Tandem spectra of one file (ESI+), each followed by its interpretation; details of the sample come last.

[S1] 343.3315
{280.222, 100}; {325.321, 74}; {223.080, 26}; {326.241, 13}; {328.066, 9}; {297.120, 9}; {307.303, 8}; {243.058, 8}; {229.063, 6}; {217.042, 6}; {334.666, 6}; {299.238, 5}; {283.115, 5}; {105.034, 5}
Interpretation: Tentative composition C20H43N2O2+. This scan alone may not settle the call. Observed at 13.1 min.

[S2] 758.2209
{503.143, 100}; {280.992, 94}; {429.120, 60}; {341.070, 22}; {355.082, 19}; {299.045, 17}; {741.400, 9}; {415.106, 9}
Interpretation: Likely siloxane background ion. This scan alone may not settle the call. (p = 0.93). Observed at 13.2 min.

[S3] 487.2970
{375.172, 100} (C21H28O4P+); {319.110, 18} (C17H20O4P+); {431.235, 14} (C25H36O4P+ loss of C4H8)
Interpretation: Tentatively CC(C)(C)c1cc2c(c(C(C)(C)C)c1)OP(=O)(O)Oc1c(cc(C(C)(C)C)cc1C(C)(C)C)C2 (C29H43O4P, [M+H]+). (p = 0.54). Observed at 13.2 min.
Possible structures for C29H43O4P [M+H]+ (probability): CC(C)(C)c1cc2c(c(C(C)(C)C)c1)OP(=O)(O)Oc1c(cc(C(C)(C)C)cc1C(C)(C)C)C2: 54%; CC(C)(C)c1ccc2c(C(C)(C)C)c1Cc1c(C(C)(C)C)ccc(c1C(C)(C)C)OP(=O)(O)O2: 4%; COP1(=O)Oc2c(cc(C(C)(C)C)cc2C(C)(C)C)-c2cc(C(C)(C)C)cc(C(C)(C)C)c2O1: 4%; CC(C)(C)c1cc2c(c(C(C)(C)C)c1)Cc1c(cc(C(C)(C)C)cc1C(C)(C)C)OP(=O)(O)O2: 4%; not listed: 34%

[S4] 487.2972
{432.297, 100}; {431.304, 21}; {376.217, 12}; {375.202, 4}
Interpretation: Ion formula C29H44O4P+; adduct and structure open. This scan alone may not settle the call. Some main peaks are unassigned, so the spectrum may be mixed. Observed at 12.4 min.

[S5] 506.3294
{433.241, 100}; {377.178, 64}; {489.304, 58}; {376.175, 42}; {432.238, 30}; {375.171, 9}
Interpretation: Neutral losses: NH3 to 489.304. Ranked ion formulas (unconfirmed): C29H48NO4S+ (score 0.55, explains 56%); C23H49NNaO9+ (score 0.14, explains 54%). If C29H48NO4S+: fragments: 489.304 C29H45O4S+, 433.241 C25H37O4S+, 377.178 C21H29O4S+. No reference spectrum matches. Observed at 13.1 min.

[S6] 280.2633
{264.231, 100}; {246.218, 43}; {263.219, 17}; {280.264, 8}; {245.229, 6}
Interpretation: Ion formula C18H34NO+; adduct and structure open. This scan alone may not settle the call. Observed at 13.1 min.

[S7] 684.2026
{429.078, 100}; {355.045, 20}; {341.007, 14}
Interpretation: Likely siloxane background ion. This scan alone may not settle the call. (p = 0.93). Observed at 13.1 min.

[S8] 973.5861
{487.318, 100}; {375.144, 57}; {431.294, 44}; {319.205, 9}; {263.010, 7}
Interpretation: Tentative composition C58H87O8P2+. This ion alone may not settle the call. Observed at 12.8 min.

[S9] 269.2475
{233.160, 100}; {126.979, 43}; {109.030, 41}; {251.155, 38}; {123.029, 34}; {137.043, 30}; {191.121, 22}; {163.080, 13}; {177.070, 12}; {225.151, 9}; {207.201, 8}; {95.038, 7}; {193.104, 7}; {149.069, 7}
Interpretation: Ion formula C17H33O2+; adduct and structure open. This scan alone may not settle the call. Some main peaks are unassigned, so the spectrum may be mixed. Observed at 13.0 min.

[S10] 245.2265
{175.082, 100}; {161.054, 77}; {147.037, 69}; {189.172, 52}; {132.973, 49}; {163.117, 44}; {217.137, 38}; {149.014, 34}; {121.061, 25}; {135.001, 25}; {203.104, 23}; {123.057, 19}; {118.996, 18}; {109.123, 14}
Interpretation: Ion formula C18H29+; adduct and structure open. This scan alone may not settle the call. Some main peaks are unassigned, so the spectrum may be mixed. Observed at 12.5 min.

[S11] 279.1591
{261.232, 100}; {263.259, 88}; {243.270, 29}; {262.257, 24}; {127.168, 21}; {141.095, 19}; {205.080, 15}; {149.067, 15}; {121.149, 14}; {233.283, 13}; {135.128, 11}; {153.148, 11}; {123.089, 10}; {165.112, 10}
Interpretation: Ion formula C16H23O4+; adduct and structure open. This scan alone may not settle the call. Some main peaks are unassigned, so the spectrum may be mixed. Observed at 13.0 min.

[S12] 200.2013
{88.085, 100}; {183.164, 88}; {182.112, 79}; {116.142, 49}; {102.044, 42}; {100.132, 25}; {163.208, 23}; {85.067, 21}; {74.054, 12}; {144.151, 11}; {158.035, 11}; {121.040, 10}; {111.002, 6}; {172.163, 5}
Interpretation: Tentative composition C12H26NO+. This scan alone may not settle the call. Observed at 12.8 min.

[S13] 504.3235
{375.172, 100} (C21H28O4P+); {431.235, 67} (C25H36O4P+ loss of C4H11N); {487.298, 19} (C29H44O4P+ loss of NH3); {319.110, 8} (C17H20O4P+)
Interpretation: Tentative composition C29H47NO4P+. (p = 0.59). Observed at 12.5 min.
Possible structures for C29H43O4P [M+NH4]+ (probability): CC(C)(C)c1cc2c(c(C(C)(C)C)c1)OP(=O)(O)Oc1c(cc(C(C)(C)C)cc1C(C)(C)C)C2: 47%; not listed: 53%

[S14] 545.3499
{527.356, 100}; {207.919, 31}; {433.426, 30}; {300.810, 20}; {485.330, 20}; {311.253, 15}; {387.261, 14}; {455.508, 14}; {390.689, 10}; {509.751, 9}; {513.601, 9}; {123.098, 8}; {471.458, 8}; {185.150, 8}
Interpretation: Neutral losses: C2H4O2 to 485.330. No formula scored well. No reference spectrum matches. Observed at 12.6 min.

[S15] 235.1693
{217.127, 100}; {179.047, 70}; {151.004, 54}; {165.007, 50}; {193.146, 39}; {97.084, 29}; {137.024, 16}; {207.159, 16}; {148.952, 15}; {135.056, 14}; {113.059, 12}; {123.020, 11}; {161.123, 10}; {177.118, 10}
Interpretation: Ion formula C15H23O2+; adduct and structure open. This scan alone may not settle the call. Some main peaks are unassigned, so the spectrum may be mixed. Observed at 13.2 min.

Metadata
Organism or sample type: Homo sapiens
Instrument: LTQ Orbitrap Velos
Sample: method: lipidomics, positive mode; treatment: MERS-CoV delta16 mutant infection; time: 18 hours; material: Calu-3 2B4 cells
Project: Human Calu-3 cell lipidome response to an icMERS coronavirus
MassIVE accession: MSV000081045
